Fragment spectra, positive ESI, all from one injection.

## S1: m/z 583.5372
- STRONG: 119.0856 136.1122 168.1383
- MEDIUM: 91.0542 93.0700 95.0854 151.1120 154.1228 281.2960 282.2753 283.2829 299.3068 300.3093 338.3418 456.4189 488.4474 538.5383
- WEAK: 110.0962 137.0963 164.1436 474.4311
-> Fragments with one fitting formula: 154.1228 C9H16NO+, 136.1122 C9H14N+, 119.0856 C9H11+. No confident formula. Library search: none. Observed at 6.2 min.

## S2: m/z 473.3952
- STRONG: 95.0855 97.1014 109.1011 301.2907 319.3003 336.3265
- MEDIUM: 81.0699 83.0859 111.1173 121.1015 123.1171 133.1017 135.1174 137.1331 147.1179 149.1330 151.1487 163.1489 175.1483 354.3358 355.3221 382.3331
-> Fragments with one fitting formula: 109.1011 C8H13+, 97.1014 C7H13+, 95.0855 C7H11+. Ranked ion formulas (unconfirmed): C26H53N2O5+ 0.17. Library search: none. Observed at 6.2 min.

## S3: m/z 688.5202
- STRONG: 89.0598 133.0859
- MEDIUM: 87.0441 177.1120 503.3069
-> Likely formula C34H70O12 ([M+NH4]+, ion C34H74NO12+). Estimated probability 0.89. Observed at 6.2 min.
Ranked candidates for C34H70O12 [M+NH4]+: CCCCCCCCCCCCOCCOCCOCCOCCOCCOCCOCCOCCOCCOCCOCCO 36%; CCCCCCCCCCC(C)OCCOCCOCCOCCOCCOCCOCCOCCOCCOCCOCCO (in silico) 4%; none of these 60%

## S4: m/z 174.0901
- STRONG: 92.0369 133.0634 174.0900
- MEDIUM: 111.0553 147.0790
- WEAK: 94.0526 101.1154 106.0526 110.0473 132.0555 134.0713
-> Precursor loses HCN to 147.0790. Fragments with one fitting formula: 134.0713 C7H8N3+, 132.0555 C7H6N3+. No confident formula. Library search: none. Observed at 6.3 min.

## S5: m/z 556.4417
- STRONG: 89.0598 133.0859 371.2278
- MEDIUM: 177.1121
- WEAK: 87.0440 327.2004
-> [M+NH4]+ of C28H58O9; probably Octaethylene glycol monododecyl ether, CCCCCCCCCCCCOCCOCCOCCOCCOCCOCCOCCOCCO or a near isomer. Estimated probability 0.75. Observed at 6.3 min.
Ranked candidates for C28H58O9 [M+NH4]+: Octaethylene glycol monododecyl ether, CCCCCCCCCCCCOCCOCCOCCOCCOCCOCCOCCOCCO 75%; none of these 25%

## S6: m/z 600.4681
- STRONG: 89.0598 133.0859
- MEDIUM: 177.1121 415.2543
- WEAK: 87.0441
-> [M+NH4]+ of C30H62O10; probably Polidocanol, CCCCCCCCCCCCOCCOCCOCCOCCOCCOCCOCCOCCOCCO or a near isomer. Estimated probability 0.86. Observed at 6.3 min.
Ranked candidates for C30H62O10 [M+NH4]+: Polidocanol, CCCCCCCCCCCCOCCOCCOCCOCCOCCOCCOCCOCCOCCO 86%; none of these 14%

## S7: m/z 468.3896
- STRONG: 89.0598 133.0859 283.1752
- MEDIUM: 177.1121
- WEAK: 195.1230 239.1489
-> Likely formula C24H50O7 ([M+NH4]+, ion C24H54NO7+). Class: Organooxygen compounds. Estimated probability 0.84. Observed at 6.3 min.
Ranked candidates for C24H50O7 [M+NH4]+: Hexaethylene glycol monododecyl ether, CCCCCCCCCCCCOCCOCCOCCOCCOCCOCCO 38%; CCCCCCCCCCC(C)OCCOCCOCCOCCOCCOCCO (in silico) 5%; none of these 57%

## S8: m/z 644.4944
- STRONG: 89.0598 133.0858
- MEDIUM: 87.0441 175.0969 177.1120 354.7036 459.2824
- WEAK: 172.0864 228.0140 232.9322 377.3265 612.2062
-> Likely formula C32H66O11 ([M+NH4]+, ion C32H70NO11+). Class: Organooxygen compounds. Estimated probability 0.88. Observed at 6.3 min.
Ranked candidates for C32H66O11 [M+NH4]+: CCCCCCCCCCCCOCCOCCOCCOCCOCCOCCOCCOCCOCCOCCO 37%; CC(C)CC(C)CC(CC(C)C)OCCOCCOCCOCCOCCOCCOCCOCCOCCOCCO 6%; CCCCCCCCCCC(C)OCCOCCOCCOCCOCCOCCOCCOCCOCCOCCO (in silico) 4%; none of these 53%

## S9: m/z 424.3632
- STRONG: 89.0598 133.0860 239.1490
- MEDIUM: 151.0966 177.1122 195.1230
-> [M+NH4]+ of C22H46O6; probably Laureth-5, CCCCCCCCCCCCOCCOCCOCCOCCOCCO or a near isomer. Estimated probability 0.78. Observed at 6.3 min.
Ranked candidates for C22H46O6 [M+NH4]+: Laureth-5, CCCCCCCCCCCCOCCOCCOCCOCCOCCO 49%; CCCCCCCCCCC(C)OCCOCCOCCOCCOCCO 17%; CCCCCCCCCC(CC)OCCOCCOCCOCCOCCO 9%; CCCCCCCC(CCCC)OCCOCCOCCOCCOCCO 4%; none of these 21%

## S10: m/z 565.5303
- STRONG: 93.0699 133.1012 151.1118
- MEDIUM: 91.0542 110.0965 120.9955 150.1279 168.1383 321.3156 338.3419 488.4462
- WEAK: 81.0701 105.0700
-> Fragments with one fitting formula: 133.1012 C10H13+, 110.0965 C7H12N+, 93.0699 C7H9+. Ranked ion formulas (unconfirmed): C35H69N2O3+ 0.51. The first would be C35H68N2O3 as [M+H]+. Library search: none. Observed at 6.3 min.

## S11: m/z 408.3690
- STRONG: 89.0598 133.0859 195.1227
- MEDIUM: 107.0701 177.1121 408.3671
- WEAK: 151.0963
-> Likely formula C22H46O5 ([M+NH4]+, ion C22H50NO5+). Estimated probability 0.84. Observed at 6.3 min.
Ranked candidates for C22H46O5 [M+NH4]+: 2-[2-[2-(2-tetradecoxyethoxy)ethoxy]ethoxy]ethanol, CCCCCCCCCCCCCCOCCOCCOCCOCCO 30%; CCCCCCCCCCCCC(C)OCCOCCOCCOCCO (in silico) 3%; none of these 67%

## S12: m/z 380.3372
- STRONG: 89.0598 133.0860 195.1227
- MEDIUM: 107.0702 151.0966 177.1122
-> Tentatively 3,6,9,12-Tetraoxatetracosan-1-ol, CCCCCCCCCCCCOCCOCCOCCOCCO or a related isomer (C20H42O5, [M+NH4]+). Estimated probability 0.69. Observed at 6.3 min.
Ranked candidates for C20H42O5 [M+NH4]+: 3,6,9,12-Tetraoxatetracosan-1-ol, CCCCCCCCCCCCOCCOCCOCCOCCO 69%; 2-[2-[2-(2-dodecan-2-yloxyethoxy)ethoxy]ethoxy]ethanol, CCCCCCCCCCC(C)OCCOCCOCCOCCO 9%; 2-[2-[2-(2-dodecan-3-yloxyethoxy)ethoxy]ethoxy]ethanol, CCCCCCCCCC(CC)OCCOCCOCCOCCO 6%; none of these 16%

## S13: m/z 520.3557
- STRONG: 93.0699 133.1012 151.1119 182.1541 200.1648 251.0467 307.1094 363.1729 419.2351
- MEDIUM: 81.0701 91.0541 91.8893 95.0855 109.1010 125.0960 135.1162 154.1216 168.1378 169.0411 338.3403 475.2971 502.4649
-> Precursor loses C2H7N to 475.2971. Ion formula probably C30H51NO4P+. This scan alone may not settle the call. Estimated probability 0.86. Observed at 6.3 min.

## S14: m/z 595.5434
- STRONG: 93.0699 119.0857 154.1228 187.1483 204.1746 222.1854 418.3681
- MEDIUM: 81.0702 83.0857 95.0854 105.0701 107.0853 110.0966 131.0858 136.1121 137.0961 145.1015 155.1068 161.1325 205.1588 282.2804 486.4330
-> Fragments with one fitting formula: 154.1228 C9H16NO+, 119.0857 C9H11+, 93.0699 C7H9+. Ranked ion formulas (unconfirmed): C36H71N2O4+ 0.20. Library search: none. Observed at 6.3 min.

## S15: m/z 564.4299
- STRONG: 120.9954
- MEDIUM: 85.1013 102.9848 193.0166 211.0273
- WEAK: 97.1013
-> Likely formula C30H58O6S ([M+NH4]+, ion C30H62NO6S+). Estimated probability 0.83. Observed at 6.3 min.
Ranked candidates for C30H58O6S [M+NH4]+: Propanoic acid, 3,3'-sulfonylbis-, didodecyl ester, CCCCCCCCCCCCOC(=O)CCS(=O)(=O)CCC(=O)OCCCCCCCCCCCC 46%; none of these 54%

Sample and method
MS platform: Q Exactive
Study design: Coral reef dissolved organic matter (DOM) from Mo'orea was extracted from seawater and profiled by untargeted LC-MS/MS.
Sample metadata: run type: blank; method: Q Exactive LC-MS/MS, PPL extract
Title: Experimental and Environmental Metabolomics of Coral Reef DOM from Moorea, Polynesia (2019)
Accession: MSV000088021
